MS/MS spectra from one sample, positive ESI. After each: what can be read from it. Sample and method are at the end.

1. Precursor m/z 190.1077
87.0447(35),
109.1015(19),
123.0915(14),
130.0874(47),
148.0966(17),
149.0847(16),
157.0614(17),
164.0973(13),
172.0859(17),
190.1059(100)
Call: The ion is C8H16NO4+. tR 534 s.

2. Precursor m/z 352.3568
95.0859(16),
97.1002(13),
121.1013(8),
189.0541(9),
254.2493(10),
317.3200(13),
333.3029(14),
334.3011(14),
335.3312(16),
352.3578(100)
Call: Tentative composition C23H46NO+. This scan alone may not settle the call. tR 537 s.

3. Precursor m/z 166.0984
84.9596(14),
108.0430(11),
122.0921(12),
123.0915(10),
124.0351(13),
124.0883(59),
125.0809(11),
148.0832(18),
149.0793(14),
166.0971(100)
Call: The ion is C8H12N3O+. This scan alone may not settle the call. tR 537 s.

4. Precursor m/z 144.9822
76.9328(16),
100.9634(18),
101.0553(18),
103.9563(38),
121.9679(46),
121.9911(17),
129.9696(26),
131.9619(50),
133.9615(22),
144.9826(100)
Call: Reads as inorganic or metal-containing ion. This scan alone may not settle the call. Estimated probability 0.78. tR 537 s.

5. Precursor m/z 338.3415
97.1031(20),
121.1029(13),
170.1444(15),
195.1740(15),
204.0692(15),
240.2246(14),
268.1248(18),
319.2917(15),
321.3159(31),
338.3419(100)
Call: Tentative composition C22H44NO+. tR 548 s.

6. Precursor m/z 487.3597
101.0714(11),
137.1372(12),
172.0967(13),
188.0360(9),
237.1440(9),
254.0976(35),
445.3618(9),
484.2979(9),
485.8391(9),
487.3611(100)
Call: By mass alone: 101.0714 C4H9N2O+. No formula scored well. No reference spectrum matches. tR 549 s.

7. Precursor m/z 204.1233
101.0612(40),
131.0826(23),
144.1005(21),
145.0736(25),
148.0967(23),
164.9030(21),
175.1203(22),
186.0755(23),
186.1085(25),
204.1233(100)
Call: The ion is C9H18NO4+. Much of the strong signal is not assigned to this ion. tR 553 s.

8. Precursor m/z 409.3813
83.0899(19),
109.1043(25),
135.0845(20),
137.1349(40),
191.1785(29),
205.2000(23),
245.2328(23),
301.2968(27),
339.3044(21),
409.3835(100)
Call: Tentative composition C30H49+. This scan alone may not settle the call. Much of the strong signal is not assigned to this ion. tR 573 s.

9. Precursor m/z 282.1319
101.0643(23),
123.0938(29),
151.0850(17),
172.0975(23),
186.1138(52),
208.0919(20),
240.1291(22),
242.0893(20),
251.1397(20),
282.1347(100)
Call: By mass alone: 172.0975 C8H14NO3+. No formula scored well. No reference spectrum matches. tR 585 s.

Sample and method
Organism or sample type: Homo sapiens
Instrument: maXis
Preparation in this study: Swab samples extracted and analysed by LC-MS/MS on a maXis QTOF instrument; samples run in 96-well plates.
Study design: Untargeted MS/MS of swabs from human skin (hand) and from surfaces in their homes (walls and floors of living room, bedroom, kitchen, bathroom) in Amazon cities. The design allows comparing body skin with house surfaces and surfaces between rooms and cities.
Material: skin of right hand
Data set: Amazon skin and environmental samples
Accession: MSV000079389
